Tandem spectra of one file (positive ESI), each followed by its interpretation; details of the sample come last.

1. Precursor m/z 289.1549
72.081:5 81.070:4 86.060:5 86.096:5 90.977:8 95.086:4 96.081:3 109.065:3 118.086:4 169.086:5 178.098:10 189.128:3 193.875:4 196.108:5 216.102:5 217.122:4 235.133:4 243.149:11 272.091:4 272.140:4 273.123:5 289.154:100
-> Ion C16H21N2O3+, likely [M+H]+ of C16H20N2O3; structure open. Confidence 0.86. RT 151 s.
Peak assignments: 289.154 precursor | 273.123 C15H17N2O3+ (loss of CH4) | 243.149 C15H19N2O+ (loss of CH2O2) | 235.133 C14H19O3+ (loss of C2H2N2) | 217.122 C14H17O2+ (loss of C2H4N2O) | 216.102 C13H14NO2+ (loss of C3H7NO) | 189.128 C13H17O+ (loss of C3H4N2O2) | 169.086 C9H13O3+ (loss of C7H8N2) | 118.086 C5H12NO2+ (loss of C11H9NO) | 109.065 C7H9O+ (loss of C9H12N2O2) | 96.081 C6H10N+ (loss of C10H11NO3) | 95.086 C7H11+ (loss of C9H10N2O3) | 86.096 C5H12N+ | 86.060 C4H8NO+ | 81.070 C6H9+ | 72.081 C4H10N+

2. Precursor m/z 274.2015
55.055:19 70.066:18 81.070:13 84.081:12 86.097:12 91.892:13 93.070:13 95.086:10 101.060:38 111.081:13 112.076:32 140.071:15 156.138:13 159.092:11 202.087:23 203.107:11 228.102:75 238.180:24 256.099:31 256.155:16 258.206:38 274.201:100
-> Best ion formula, uncertain: C14H28NO4+. Confidence 0.59. RT 154 s.
Peak assignments: 274.201 precursor | 238.180 C14H24NO2+ (loss of 2 H2O) | 156.138 C9H18NO+ (loss of C5H10O3) | 140.071 C7H10NO2+ (loss of C7H18O2) | 112.076 C6H10NO+ (loss of C8H18O3) | 111.081 C7H11O+ (loss of C7H17NO3) | 101.060 C5H9O2+ (loss of C9H19NO2) | 95.086 C7H11+ (loss of C7H17NO4) | 93.070 C7H9+ (loss of C7H19NO4) | 86.097 C5H12N+ (loss of C9H16O4) | 84.081 C5H10N+ (loss of C9H18O4) | 81.070 C6H9+ (loss of C8H19NO4) | 70.066 C4H8N+ | 55.055 C4H7+

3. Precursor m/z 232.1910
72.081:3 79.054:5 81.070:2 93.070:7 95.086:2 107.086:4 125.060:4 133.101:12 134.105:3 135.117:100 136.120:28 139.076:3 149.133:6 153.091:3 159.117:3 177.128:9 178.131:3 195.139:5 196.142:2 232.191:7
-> Best ion formula, uncertain: C12H26NO3+. Confidence 0.81. RT 155 s.
Peak assignments: 232.191 precursor | 149.133 C11H17+ (loss of CH9NO3) | 135.117 C10H15+ (loss of C2H11NO3) | 133.101 C10H13+ (loss of C2H13NO3) | 107.086 C8H11+ (loss of C4H15NO3) | 93.070 C7H9+ (loss of C5H17NO3) | 79.054 C6H7+ (loss of C6H19NO3)

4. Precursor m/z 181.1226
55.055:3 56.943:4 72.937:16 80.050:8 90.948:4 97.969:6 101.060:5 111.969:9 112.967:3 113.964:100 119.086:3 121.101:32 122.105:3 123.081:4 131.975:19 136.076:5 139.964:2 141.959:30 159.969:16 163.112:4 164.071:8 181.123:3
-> Best ion formula, uncertain: C11H17O2+. Possibly formed in the source. Some main peaks are unassigned, so the spectrum may be mixed. RT 157 s.

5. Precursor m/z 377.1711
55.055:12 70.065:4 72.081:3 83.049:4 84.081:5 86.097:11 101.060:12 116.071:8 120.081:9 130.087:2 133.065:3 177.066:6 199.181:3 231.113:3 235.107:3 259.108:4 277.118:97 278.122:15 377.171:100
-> Best ion formula, uncertain: C19H25N2O6+. This ion alone may not settle the call. Confidence 0.64. RT 158 s.
Peak assignments: 377.171 precursor | 277.118 C14H17N2O4+ (loss of C5H8O2) | 177.066 C9H9N2O2+ | 120.081 C8H10N+ | 116.071 C5H10NO2+ | 101.060 C5H9O2+ | 86.097 C5H12N+ | 84.081 C5H10N+ | 55.055 C4H7+

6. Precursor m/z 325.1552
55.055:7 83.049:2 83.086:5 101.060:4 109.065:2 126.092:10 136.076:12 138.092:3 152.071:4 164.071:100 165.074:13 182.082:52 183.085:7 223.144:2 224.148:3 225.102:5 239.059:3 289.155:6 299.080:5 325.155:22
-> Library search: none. Ranked ion formulas (unconfirmed): C19H21N2O3+ (score 0.46, explains 76%). Fragments with one fitting formula: 136.076 C8H10NO+, 126.092 C7H12NO+, 83.086 C6H11+, 55.055 C4H7+. RT 160 s.

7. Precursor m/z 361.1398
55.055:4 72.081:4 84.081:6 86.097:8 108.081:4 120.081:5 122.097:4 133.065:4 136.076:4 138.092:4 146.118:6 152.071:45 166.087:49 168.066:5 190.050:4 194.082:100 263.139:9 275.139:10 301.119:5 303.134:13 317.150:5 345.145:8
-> Ion C18H21N2O6+, likely [M+H]+ of C18H20N2O6; structure open. Confidence 0.71. RT 164 s.
Peak assignments: 317.150 C17H21N2O4+ (loss of CO2) | 303.134 C16H19N2O4+ (loss of C2H2O2) | 301.119 C16H17N2O4+ (loss of C2H4O2) | 275.139 C15H19N2O3+ (loss of C3H2O3) | 263.139 C14H19N2O3+ (loss of C4H2O3) | 194.082 C10H12NO3+ (loss of C8H9NO3) | 190.050 C10H8NO3+ (loss of C8H13NO3) | 168.066 C8H10NO3+ (loss of C10H11NO3) | 166.087 C9H12NO2+ (loss of C9H9NO4) | 152.071 C8H10NO2+ | 138.092 C8H12NO+ | 136.076 C8H10NO+ | 133.065 C9H9O+ | 122.097 C8H12N+ | 120.081 C8H10N+ | 86.097 C5H12N+ | 84.081 C5H10N+ | 55.055 C4H7+
Ranked candidates for C18H20N2O6 [M+H]+: O=C(O)C(NCCNC(C(=O)O)c1ccccc1O)c1ccccc1O 0.06 | O=C(O)CN(CCN(CC(=O)O)c1ccccc1O)c1ccccc1O 0.04 | something else 0.90

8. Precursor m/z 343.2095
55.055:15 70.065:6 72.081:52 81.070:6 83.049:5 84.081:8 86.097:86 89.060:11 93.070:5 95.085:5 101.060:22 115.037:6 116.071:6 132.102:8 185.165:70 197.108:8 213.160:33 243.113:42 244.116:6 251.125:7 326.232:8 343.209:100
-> Best ion formula, uncertain: C14H27N6O4+. This spectrum alone may not be enough to confirm it. Confidence 0.62. RT 165 s.
Peak assignments: 343.209 precursor | 213.160 C11H21N2O2+ (loss of C3H6N4O2) | 185.165 C10H21N2O+ (loss of C4H6N4O3) | 132.102 C6H14NO2+ | 116.071 C5H10NO2+ | 101.060 C5H9O2+ | 95.085 C7H11+ | 93.070 C7H9+ | 86.097 C5H12N+ | 84.081 C5H10N+ | 83.049 C5H7O+ | 81.070 C6H9+ | 72.081 C4H10N+ | 70.065 C4H8N+ | 55.055 C4H7+
Ranked candidates for C14H26N6O4 [M+H]+: alanylprolylarginine, CC(N)C(=O)N1CCCC1C(=O)NC(CCCN=C(N)N)C(=O)O 0.30 | something else 0.70

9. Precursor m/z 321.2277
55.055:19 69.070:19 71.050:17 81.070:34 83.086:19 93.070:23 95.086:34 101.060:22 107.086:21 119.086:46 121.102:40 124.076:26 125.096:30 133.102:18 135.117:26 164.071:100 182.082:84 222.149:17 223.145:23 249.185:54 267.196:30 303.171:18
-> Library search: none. Formula: undetermined. Precursor loses 3 H2O to 267.196. Fragments with one fitting formula: 124.076 C7H10NO+, 121.102 C9H13+, 119.086 C9H11+, 107.086 C8H11+, 101.060 C5H9O2+, 95.086 C7H11+, 93.070 C7H9+, 83.086 C6H11+, 81.070 C6H9+, 71.050 C4H7O+, 69.070 C5H9+, 55.055 C4H7+. RT 165 s.

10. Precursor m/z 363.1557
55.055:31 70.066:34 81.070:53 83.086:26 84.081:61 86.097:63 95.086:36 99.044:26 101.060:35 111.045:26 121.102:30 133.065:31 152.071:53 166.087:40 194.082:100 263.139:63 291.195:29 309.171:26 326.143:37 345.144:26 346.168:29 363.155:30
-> Best ion formula, uncertain: C18H23N2O6+. Confidence 0.59. RT 166 s.
Peak assignments: 363.155 precursor | 263.139 C14H19N2O3+ (loss of C4H4O3) | 194.082 C10H12NO3+ (loss of C8H11NO3) | 166.087 C9H12NO2+ (loss of C9H11NO4) | 152.071 C8H10NO2+ | 133.065 C9H9O+ | 121.102 C9H13+ | 111.045 C6H7O2+ | 101.060 C5H9O2+ | 99.044 C5H7O2+ | 95.086 C7H11+ | 86.097 C5H12N+ | 84.081 C5H10N+ | 83.086 C6H11+ | 81.070 C6H9+ | 70.066 C4H8N+ | 55.055 C4H7+

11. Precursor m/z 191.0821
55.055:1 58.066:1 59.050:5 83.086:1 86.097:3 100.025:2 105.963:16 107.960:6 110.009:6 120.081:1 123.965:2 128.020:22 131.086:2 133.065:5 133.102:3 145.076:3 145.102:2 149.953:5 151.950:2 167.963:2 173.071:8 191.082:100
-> Best ion formula, uncertain: C10H11N2O2+. Possibly formed in the source. RT 168 s.

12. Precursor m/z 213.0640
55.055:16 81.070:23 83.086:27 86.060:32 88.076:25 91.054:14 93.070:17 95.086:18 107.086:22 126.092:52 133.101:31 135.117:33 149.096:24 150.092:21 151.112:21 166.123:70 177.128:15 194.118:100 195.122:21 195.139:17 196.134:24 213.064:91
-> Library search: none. Formula: undetermined. Fragments with one fitting formula: 93.070 C7H9+, 91.054 C7H7+, 88.076 C4H10NO+, 86.060 C4H8NO+, 81.070 C6H9+, 55.055 C4H7+. RT 168 s.

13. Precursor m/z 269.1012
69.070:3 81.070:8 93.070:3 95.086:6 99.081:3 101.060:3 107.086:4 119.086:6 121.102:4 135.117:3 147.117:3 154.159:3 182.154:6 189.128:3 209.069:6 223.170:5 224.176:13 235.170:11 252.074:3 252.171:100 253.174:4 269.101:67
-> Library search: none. Formula: undetermined. Fragments with one fitting formula: 119.086 C9H11+, 95.086 C7H11+, 81.070 C6H9+. RT 169 s.

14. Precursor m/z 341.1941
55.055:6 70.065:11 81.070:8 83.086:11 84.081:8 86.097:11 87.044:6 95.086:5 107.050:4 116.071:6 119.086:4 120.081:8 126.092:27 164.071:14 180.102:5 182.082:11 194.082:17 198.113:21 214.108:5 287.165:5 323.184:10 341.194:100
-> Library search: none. Formula: undetermined. Precursor loses H2O to 323.184. Fragments with one fitting formula: 126.092 C7H12NO+, 120.081 C8H10N+, 119.086 C9H11+, 116.071 C5H10NO2+, 107.050 C7H7O+, 95.086 C7H11+, 87.044 C4H7O2+, 86.097 C5H12N+, 84.081 C5H10N+, 83.086 C6H11+, 81.070 C6H9+, 70.065 C4H8N+, 55.055 C4H7+. Often a marker: 120.081 (phenylalanine immonium), 86.097 (leucine or isoleucine immonium), 84.081 (lysine or pipecolate immonium); isomers are possible. RT 170 s.

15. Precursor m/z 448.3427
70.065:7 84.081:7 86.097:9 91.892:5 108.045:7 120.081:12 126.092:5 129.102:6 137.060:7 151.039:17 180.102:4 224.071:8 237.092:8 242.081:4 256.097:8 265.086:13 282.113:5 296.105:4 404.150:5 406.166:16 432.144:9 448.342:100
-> Best ion formula, uncertain: C27H46NO4+. RT 172 s.

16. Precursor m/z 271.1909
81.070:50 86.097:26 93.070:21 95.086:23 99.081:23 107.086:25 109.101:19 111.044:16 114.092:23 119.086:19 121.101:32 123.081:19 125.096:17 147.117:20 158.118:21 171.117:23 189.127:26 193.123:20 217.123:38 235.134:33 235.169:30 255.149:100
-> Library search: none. Formula: undetermined. Precursor loses 2 H2O to 235.169. Fragments with one fitting formula: 125.096 C8H13O+, 123.081 C8H11O+, 121.101 C9H13+, 111.044 C6H7O2+, 109.101 C8H13+, 107.086 C8H11+, 99.081 C6H11O+, 95.086 C7H11+, 93.070 C7H9+, 86.097 C5H12N+, 81.070 C6H9+. Often a marker: 86.097 (leucine or isoleucine immonium); isomers are possible. RT 172 s.

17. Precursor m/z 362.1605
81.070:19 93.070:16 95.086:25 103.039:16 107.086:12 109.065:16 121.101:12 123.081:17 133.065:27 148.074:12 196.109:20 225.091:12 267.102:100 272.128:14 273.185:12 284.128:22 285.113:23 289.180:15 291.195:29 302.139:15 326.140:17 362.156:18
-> Best ion formula, uncertain: C19H24NO6+. Confidence 0.83. RT 173 s.
Peak assignments: 326.140 C19H20NO4+ (loss of 2 H2O) | 302.139 C17H20NO4+ (loss of C2H4O2) | 285.113 C17H17O4+ (loss of C2H7NO2) | 284.128 C17H18NO3+ (loss of C2H6O3) | 272.128 C16H18NO3+ (loss of C3H6O3) | 267.102 C17H15O3+ (loss of C2H9NO3) | 225.091 C15H13O2+ (loss of C4H11NO4) | 133.065 C9H9O+ | 123.081 C8H11O+ | 121.101 C9H13+ | 109.065 C7H9O+ | 107.086 C8H11+ | 103.039 C4H7O3+ | 95.086 C7H11+ | 93.070 C7H9+ | 81.070 C6H9+

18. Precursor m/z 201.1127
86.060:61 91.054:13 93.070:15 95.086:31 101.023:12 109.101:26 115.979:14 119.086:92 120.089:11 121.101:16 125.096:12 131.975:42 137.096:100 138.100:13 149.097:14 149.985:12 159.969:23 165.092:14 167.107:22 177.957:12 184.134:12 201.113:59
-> Ion C10H17O4+, likely [M+H]+ of C10H16O4; structure open. Confidence 0.78. RT 176 s.
Peak assignments: 201.113 precursor | 165.092 C10H13O2+ (loss of 2 H2O) | 137.096 C9H13O+ (loss of CH2O2 + H2O) | 125.096 C8H13O+ (loss of C2H4O3) | 121.101 C9H13+ (loss of CH4O4) | 119.086 C9H11+ (loss of CH6O4) | 109.101 C8H13+ (loss of C2H4O4) | 101.023 C4H5O3+ (loss of C6H12O) | 95.086 C7H11+ (loss of C3H6O4) | 93.070 C7H9+ (loss of C3H8O4) | 91.054 C7H7+ (loss of C3H10O4)

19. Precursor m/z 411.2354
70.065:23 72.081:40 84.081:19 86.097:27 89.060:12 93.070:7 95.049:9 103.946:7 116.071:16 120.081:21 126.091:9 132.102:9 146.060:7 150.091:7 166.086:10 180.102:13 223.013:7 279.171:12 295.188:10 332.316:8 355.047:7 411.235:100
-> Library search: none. Formula: undetermined. Fragments with one fitting formula: 132.102 C6H14NO2+, 126.091 C7H12NO+, 120.081 C8H10N+, 116.071 C5H10NO2+, 95.049 C6H7O+, 93.070 C7H9+, 89.060 C4H9O2+, 86.097 C5H12N+, 84.081 C5H10N+, 72.081 C4H10N+, 70.065 C4H8N+. Often a marker: 120.081 (phenylalanine immonium), 89.060 (polyethylene glycol unit), 86.097 (leucine or isoleucine immonium); isomers are possible. RT 176 s.

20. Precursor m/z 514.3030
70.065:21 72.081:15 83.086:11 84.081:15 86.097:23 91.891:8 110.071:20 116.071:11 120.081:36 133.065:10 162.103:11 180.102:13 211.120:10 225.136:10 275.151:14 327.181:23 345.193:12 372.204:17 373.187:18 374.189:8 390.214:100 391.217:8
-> Best ion formula, uncertain: C27H40N5O5+. Confidence 0.59. RT 177 s.
Peak assignments: 390.214 C19H28N5O4+ (loss of C8H12O) | 373.187 C19H25N4O4+ (loss of C8H15NO) | 372.204 C19H26N5O3+ (loss of C8H14O2) | 345.193 C18H25N4O3+ (loss of C9H15NO2) | 327.181 C18H23N4O2+ (loss of C9H17NO3) | 275.151 C14H19N4O2+ | 225.136 C10H17N4O2+ | 211.120 C9H15N4O2+ | 180.102 C10H14NO2+ | 162.103 C9H12N3+ | 133.065 C9H9O+ | 120.081 C8H10N+ | 116.071 C5H10NO2+ | 110.071 C5H8N3+ | 86.097 C5H12N+ | 84.081 C5H10N+ | 83.086 C6H11+ | 72.081 C4H10N+ | 70.065 C4H8N+

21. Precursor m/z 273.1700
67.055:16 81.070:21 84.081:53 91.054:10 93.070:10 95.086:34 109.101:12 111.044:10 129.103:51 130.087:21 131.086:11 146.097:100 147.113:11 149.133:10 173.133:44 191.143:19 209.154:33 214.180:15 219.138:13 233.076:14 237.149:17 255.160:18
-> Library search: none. Formula: undetermined. Precursor loses H2O to 255.160, 2 H2O to 237.149, 3 H2O to 219.138, CH2O2 + H2O to 209.154. Fragments with one fitting formula: 149.133 C11H17+, 146.097 C10H12N+, 129.103 C6H13N2O+, 111.044 C6H7O2+, 109.101 C8H13+, 95.086 C7H11+, 93.070 C7H9+, 84.081 C5H10N+, 81.070 C6H9+, 67.055 C5H7+. Often a marker: 84.081 (lysine or pipecolate immonium); isomers are possible. RT 180 s.

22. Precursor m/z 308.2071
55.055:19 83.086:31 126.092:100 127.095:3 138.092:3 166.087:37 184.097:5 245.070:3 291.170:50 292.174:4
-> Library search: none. Formula: undetermined. Fragments with one fitting formula: 83.086 C6H11+, 55.055 C4H7+. RT 181 s.

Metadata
Species: Homo sapiens
Mass spectrometer: Q Exactive
Study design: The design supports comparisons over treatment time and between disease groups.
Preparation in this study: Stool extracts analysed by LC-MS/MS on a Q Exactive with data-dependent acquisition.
Material: feces
Clinical group: inflammatory bowel disease
Time: week 2
Dataset: Untargeted Metabolomics Samples UCSD
Tags: untargeted metabolomics, LCMS
MassIVE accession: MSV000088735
